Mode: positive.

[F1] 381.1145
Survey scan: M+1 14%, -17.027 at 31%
110.0238,6%(C5H4NO2+) 170.0450,30%(C7H8NO4+) 194.0452,9%(C9H8NO4+) 198.0402,6%(C8H8NO5+) 210.0406,6% 250.0350,6%(C11H8NO6+) 254.0663,40%(C11H12NO6+) 256.0444,16% 268.0456,8%(C11H10NO7+) 270.0619,13%(C11H12NO7+) 282.0614,8%(C12H12NO7+ (CH9NO4 lost)) 310.0553,8%(C13H12NO8+ (H9NO3 lost)) 328.0668,100%(C13H14NO9+ (2 H2O + NH3 lost)) 346.0773,97%(C13H16NO10+ (H2O + NH3 lost))
ID: Likely formula C13H17NO11 ([M+NH4]+, ion C13H21N2O11+). Confidence 0.80. RT = 3.0 min Energy setting: 30.

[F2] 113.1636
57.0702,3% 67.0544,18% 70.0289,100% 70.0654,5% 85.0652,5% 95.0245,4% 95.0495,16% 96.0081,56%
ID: Unassigned. The spectrum may be mixed. RT = 3.0 min Energy setting: 30.

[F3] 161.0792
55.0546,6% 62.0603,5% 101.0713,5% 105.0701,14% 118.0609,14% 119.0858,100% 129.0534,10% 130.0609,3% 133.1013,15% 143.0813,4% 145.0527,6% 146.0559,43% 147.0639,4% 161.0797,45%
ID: The ion is C10H10NO+. The selected precursor is its M+1 isotope peak. The spectrum may be mixed. RT = 3.0 min Energy setting: 30.

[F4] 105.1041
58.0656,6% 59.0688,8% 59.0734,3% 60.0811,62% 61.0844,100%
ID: Fragments with one fitting formula: 60.0811 C3H10N+, 58.0656 C3H8N+. The spectrum may be mixed. RT = 3.0 min Energy setting: 30.

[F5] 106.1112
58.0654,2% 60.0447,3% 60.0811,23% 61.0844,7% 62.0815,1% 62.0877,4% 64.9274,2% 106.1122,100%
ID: Fragments with one fitting formula: 60.0811 C3H10N+. RT = 3.1 min Energy setting: 30.

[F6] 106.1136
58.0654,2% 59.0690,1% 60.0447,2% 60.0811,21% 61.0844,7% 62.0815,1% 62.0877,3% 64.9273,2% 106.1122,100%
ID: Not annotated. RT = 3.1 min Energy setting: 30.

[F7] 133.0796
68.0497,33%(C4H6N+ (CH7NS lost)) 74.0235,3% 75.0262,2% 85.0762,100%(C4H9N2+ (CH4S lost)) 105.0702,12% 116.0531,55%(C5H10NS+ (NH3 lost)) 133.0795,38%(C5H13N2S+ (precursor))
ID: [M+H]+ of C5H12N2S; best candidate, uncertain: 4-methylsulfanylbutanimidamide, CSCCCC(=N)N. Confidence 0.69. RT = 3.1 min Energy setting: 30.
Candidates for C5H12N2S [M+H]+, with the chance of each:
  4-methylsulfanylbutanimidamide, CSCCCC(=N)N, p=0.69
  2-methyl-3-methylsulfanylpropanimidamide, CSCC(C)C(=N)N, p=0.03
  none of these, p=0.28

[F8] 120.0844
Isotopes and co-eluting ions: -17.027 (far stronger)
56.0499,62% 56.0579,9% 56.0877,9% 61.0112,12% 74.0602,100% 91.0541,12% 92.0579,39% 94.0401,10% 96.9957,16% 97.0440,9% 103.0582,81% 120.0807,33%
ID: Precursor loses NH3 to 103.0582, C3H9N to 61.0112. RT = 3.1 min Energy setting: 30.

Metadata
Organism: Arabidopsis thaliana
Mass spectrometer: Thermo Q Exactive HF hybrid Orbitrap
Material: plant tissue
Method: HILIC amide, positive mode
Title: Arabidopsis Nit1 knockout metabolomics
Accession: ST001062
